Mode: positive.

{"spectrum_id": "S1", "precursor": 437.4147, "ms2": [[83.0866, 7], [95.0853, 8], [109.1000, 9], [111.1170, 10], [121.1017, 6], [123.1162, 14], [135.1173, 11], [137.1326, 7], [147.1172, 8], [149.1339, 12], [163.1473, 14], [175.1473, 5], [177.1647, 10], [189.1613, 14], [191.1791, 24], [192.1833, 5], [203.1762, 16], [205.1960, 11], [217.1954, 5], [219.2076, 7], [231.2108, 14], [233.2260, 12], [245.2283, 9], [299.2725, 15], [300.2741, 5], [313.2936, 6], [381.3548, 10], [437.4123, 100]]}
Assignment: By mass alone: 147.1172 C11H15+, 111.1170 C8H15+, 95.0853 C7H11+. No formula scored well. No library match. RT = 1097 s

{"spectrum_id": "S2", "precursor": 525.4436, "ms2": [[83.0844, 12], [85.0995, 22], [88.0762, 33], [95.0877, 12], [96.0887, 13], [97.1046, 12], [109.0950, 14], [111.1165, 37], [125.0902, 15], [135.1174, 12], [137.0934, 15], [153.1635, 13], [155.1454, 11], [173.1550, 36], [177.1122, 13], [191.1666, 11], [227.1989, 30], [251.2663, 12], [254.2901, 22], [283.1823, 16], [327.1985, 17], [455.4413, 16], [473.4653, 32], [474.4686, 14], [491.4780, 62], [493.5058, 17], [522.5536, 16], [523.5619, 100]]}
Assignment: By mass alone: 153.1635 C11H21+, 111.1165 C8H15+, 88.0762 C4H10NO+. No formula scored well. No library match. RT = 1098 s

{"spectrum_id": "S3", "precursor": 537.5356, "ms2": [[161.1344, 1], [179.1416, 1], [271.2690, 1], [281.2942, 41, "C18H37N2+"], [281.3422, 1], [282.2794, 36, "C18H36NO+"], [283.2810, 6], [284.2882, 2], [299.3051, 59, "C18H39N2O+"], [299.3687, 1], [300.3078, 12], [301.3083, 2], [302.3000, 1], [309.3268, 1], [433.3015, 1], [475.4060, 1], [519.5207, 2], [520.5316, 1], [522.5184, 1], [537.5344, 100, "precursor"]]}
Assignment: [M+H]+ of C34H68N2O2; a weak lead is N-[2-(hexadecanoylamino)ethyl]hexadecanamide, CCCCCCCCCCCCCCCC(=O)NCCNC(=O)CCCCCCCCCCCCCCC or something close to it. Confidence 0.66. RT = 1102 s.
Chance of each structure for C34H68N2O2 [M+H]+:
- N-[2-(hexadecanoylamino)ethyl]hexadecanamide, CCCCCCCCCCCCCCCC(=O)NCCNC(=O)CCCCCCCCCCCCCCC: 0.66
- none of these: 0.34

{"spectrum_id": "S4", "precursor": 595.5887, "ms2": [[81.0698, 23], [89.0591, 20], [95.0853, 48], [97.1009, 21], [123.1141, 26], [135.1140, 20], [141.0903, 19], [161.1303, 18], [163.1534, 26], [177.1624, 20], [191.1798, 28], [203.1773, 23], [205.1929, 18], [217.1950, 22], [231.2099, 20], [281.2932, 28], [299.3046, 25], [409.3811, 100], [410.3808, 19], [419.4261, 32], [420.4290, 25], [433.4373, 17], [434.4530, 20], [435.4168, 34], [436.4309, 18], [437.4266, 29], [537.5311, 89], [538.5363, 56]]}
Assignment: By mass alone: 97.1009 C7H13+, 95.0853 C7H11+, 89.0591 C4H9O2+, 81.0698 C6H9+. Often a marker: 89.0591 (polyethylene glycol unit); isomers are possible. No formula scored well. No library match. RT = 1103 s

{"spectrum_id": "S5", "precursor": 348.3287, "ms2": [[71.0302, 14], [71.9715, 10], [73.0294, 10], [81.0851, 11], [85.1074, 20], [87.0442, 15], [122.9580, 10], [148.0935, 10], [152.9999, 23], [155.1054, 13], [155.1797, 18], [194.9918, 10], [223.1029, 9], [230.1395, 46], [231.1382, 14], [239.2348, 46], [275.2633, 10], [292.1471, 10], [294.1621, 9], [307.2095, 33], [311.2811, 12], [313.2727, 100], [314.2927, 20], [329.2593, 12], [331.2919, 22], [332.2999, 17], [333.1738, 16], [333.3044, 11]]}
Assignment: By mass alone: 87.0442 C4H7O2+. No formula scored well. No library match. RT = 1104 s

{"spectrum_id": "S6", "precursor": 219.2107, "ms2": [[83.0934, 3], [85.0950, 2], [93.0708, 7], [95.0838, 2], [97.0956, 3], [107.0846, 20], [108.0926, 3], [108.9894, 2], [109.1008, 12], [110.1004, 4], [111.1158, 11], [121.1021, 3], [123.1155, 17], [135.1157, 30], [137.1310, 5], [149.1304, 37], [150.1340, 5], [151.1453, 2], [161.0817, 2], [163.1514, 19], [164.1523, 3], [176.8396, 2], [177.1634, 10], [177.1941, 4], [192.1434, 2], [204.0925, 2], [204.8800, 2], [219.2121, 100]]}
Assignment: Neutral losses: C3H6 to 177.1634. By mass alone: 111.1158 C8H15+, 109.1008 C8H13+, 107.0846 C8H11+. No formula scored well. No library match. RT = 1107 s

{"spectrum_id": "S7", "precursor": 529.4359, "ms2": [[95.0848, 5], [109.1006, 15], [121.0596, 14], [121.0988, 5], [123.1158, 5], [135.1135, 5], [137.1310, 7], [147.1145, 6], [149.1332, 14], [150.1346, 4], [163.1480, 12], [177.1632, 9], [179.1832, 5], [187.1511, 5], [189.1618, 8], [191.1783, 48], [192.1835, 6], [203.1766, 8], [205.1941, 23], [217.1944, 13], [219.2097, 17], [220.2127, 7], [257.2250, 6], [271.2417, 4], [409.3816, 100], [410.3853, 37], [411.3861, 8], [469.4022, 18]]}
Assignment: Ranked ion formulas (unconfirmed): C33H57N2O3+ (score 0.52, explains 75%). Top candidate: [M+H]+ of C33H56N2O3. Under C33H57N2O3+: peaks explained: 469.4022 C32H53O2+, 409.3816 C30H49+, 271.2417 C20H31+, 257.2250 C19H29+, 219.2097 C16H27+, 217.1944 C16H25+, 205.1941 C15H25+, 177.1632 C13H21+, 121.0596 C3H9N2O3+, 109.1006 C8H13+, 95.0848 C7H11+. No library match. RT = 1108 s

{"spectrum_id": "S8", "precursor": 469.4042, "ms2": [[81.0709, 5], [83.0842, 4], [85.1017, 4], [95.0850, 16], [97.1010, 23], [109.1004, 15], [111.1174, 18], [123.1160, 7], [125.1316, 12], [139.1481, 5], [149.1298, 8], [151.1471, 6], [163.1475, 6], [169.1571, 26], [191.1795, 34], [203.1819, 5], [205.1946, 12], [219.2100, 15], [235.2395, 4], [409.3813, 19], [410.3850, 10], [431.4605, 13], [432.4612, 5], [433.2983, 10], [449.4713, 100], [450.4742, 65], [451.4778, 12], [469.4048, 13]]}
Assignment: Likely formula C32H52O2 ([M+H]+, ion C32H53O2+). RT = 1111 s

{"spectrum_id": "S9", "precursor": 467.4828, "ms2": [[81.0691, 3], [83.0860, 3], [85.1026, 3], [95.0851, 7, "C7H11+"], [97.1011, 8, "C7H13+"], [109.1011, 5, "C8H13+"], [111.1166, 9, "C8H15+"], [123.1165, 3], [125.1330, 4, "C9H17+"], [137.1322, 3], [139.1461, 2], [151.1476, 4, "C11H19+"], [153.1648, 2], [169.1582, 17, "C11H21O+"], [181.1947, 2], [191.1798, 2], [197.1893, 3], [209.2267, 3], [221.2250, 2], [235.2414, 3], [241.2522, 5, "C16H33O+"], [291.3028, 2], [431.4615, 10, "C31H59+ loss of 2 H2O"], [432.4648, 3], [433.2951, 3], [449.4700, 100, "C31H61O+ loss of H2O"], [450.4738, 34], [451.4771, 5]]}
Assignment: [M+H]+ of C31H62O2; a weak lead is 11-hydroxyhentriacontan-16-one, CCCCCCCCCCCCCCCC(=O)CCCCC(O)CCCCCCCCCC or something close to it. Confidence 0.50. RT = 1112 s

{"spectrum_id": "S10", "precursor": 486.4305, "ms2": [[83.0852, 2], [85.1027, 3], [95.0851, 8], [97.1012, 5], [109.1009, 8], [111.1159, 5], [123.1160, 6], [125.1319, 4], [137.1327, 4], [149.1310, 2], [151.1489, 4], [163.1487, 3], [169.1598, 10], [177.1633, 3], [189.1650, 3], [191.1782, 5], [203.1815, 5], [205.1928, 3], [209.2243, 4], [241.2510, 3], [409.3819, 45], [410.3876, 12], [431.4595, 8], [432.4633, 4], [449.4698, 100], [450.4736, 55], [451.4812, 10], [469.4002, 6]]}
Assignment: Composition C32H56NO2+; not identified further. This scan alone may not settle the call. Some main peaks are unassigned, so the spectrum may be mixed. RT = 1113 s

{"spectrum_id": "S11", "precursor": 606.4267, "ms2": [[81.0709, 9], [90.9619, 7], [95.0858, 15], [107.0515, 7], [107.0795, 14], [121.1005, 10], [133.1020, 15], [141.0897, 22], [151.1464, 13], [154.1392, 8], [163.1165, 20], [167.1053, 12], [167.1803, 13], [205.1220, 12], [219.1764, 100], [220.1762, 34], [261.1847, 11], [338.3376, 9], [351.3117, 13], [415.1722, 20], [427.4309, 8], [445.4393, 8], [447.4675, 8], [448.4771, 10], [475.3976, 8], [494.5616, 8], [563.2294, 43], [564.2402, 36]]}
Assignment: By mass alone: 95.0858 C7H11+. No formula scored well. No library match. RT = 1113 s

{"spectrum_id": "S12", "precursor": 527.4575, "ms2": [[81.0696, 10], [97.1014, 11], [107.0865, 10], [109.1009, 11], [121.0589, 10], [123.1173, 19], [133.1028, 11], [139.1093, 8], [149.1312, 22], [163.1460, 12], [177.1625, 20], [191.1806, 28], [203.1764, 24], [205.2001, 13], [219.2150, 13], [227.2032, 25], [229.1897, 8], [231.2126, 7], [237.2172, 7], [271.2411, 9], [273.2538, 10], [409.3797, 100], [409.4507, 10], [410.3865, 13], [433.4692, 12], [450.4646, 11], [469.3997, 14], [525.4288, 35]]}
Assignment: Ion formula probably C34H59N2O2+. Another ion of the same compound would help confirm this. RT = 1116 s

{"spectrum_id": "S13", "precursor": 686.5557, "ms2": [[151.0752, 5, "C9H11O2+"], [169.0492, 10, "C8H9O4+"], [179.0685, 3], [191.1771, 3], [195.0649, 7, "C10H11O4+"], [197.0805, 8, "C10H13O4+"], [221.0435, 13, "C11H9O5+"], [223.0602, 9, "C11H11O5+"], [239.0548, 14, "C11H11O6+"], [241.0702, 100, "C11H13O6+"], [242.0741, 13], [257.0664, 6, "C11H13O7+"], [259.0796, 16, "C11H15O7+"], [295.1166, 8, "C15H19O6+"], [297.1327, 31, "C15H21O6+"], [298.1372, 5], [313.1265, 10, "C15H21O7+"], [315.1436, 39, "C15H23O7+"], [316.1439, 5], [371.2047, 8, "C19H31O7+"], [411.3969, 5], [425.2537, 12], [426.2589, 3], [427.2666, 23], [428.2708, 3], [483.3306, 8], [537.3791, 7], [539.3932, 7]]}
Assignment: Ion formula probably C39H76NO8+. Confidence 0.59. RT = 1116 s

{"spectrum_id": "S14", "precursor": 423.3990, "ms2": [[81.0701, 5, "C6H9+"], [95.0851, 8, "C7H11+"], [107.0848, 4, "C8H11+"], [109.1014, 11, "C8H13+"], [121.1020, 6], [123.1156, 9], [135.1161, 9], [137.1307, 8], [147.1169, 5, "C11H15+"], [149.1318, 17], [151.1483, 3, "C11H19+"], [159.1157, 4, "C12H15+"], [161.1311, 7], [163.1480, 29], [175.1462, 6], [177.1626, 8, "C13H21+"], [187.1471, 4, "C14H19+"], [189.1627, 9, "C14H21+"], [191.1794, 31], [203.1785, 8, "C15H23+"], [205.1940, 15, "C15H25+"], [217.1946, 19, "C16H25+"], [218.1987, 4], [219.2085, 6], [231.2090, 12, "C17H27+"], [233.2240, 12], [299.2742, 4, "C22H35+"], [423.3976, 100, "precursor"]]}
Assignment: Ion formula probably C31H51+. Confidence 0.80. RT = 1120 s

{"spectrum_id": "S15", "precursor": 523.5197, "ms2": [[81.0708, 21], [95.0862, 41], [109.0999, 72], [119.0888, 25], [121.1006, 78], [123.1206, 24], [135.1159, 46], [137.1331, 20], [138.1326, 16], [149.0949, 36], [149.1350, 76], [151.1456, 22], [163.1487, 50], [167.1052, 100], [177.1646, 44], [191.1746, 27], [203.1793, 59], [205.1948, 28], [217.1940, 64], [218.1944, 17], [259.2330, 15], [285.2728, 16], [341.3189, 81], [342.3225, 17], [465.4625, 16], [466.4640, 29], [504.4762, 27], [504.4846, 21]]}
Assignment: Ion formula probably C33H67N2O2+. Another ion of the same compound would help confirm this. RT = 1124 s

{"spectrum_id": "S16", "precursor": 852.6909, "ms2": [[121.1012, 1], [264.2674, 1], [282.2774, 3], [433.2941, 1], [672.6265, 11, "C44H82NO3+"], [673.6301, 5], [674.6274, 1], [690.6394, 100, "C44H84NO4+"], [690.7669, 1], [691.6426, 54], [692.6458, 9], [693.6508, 2], [852.6898, 7, "precursor"]]}
Assignment: Likely formula C50H93NO9 ([M+H]+, ion C50H94NO9+). This scan alone may not settle the call. Confidence 0.81. RT = 1125 s

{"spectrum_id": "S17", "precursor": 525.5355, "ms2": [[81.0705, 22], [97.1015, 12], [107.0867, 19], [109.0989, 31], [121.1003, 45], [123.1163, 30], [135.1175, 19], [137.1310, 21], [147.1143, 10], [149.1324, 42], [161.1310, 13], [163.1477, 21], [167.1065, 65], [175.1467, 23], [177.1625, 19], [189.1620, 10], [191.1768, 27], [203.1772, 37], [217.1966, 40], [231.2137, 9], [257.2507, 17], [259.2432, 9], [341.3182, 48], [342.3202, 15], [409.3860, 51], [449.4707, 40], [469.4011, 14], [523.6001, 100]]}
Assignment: By mass alone: 97.1015 C7H13+, 81.0705 C6H9+. No formula scored well. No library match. RT = 1131 s

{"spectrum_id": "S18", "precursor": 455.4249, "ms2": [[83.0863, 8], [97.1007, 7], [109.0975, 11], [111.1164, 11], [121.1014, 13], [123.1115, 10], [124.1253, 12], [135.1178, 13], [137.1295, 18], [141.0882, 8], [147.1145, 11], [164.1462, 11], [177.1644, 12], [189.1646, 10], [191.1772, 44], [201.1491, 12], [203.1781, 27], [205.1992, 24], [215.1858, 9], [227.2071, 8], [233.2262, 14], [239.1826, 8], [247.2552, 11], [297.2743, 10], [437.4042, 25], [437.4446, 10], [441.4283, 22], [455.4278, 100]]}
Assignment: By mass alone: 111.1164 C8H15+, 97.1007 C7H13+, 83.0863 C6H11+. No formula scored well. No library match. RT = 1132 s

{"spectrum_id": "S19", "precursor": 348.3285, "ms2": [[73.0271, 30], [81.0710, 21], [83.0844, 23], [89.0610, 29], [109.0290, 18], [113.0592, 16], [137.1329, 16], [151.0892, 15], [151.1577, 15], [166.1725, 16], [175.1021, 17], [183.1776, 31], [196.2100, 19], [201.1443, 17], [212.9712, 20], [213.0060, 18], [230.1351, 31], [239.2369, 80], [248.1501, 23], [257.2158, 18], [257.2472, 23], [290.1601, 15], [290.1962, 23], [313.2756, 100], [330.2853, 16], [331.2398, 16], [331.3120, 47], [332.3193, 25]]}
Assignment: By mass alone: 109.0290 C6H5O2+. No formula scored well. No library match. RT = 1133 s

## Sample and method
Source given for the study: eudicotyledons
Instrument: Maxis II q-TOF
Preparation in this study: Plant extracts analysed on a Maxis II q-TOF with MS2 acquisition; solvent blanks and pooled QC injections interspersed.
Project: Various plant parts
Accession: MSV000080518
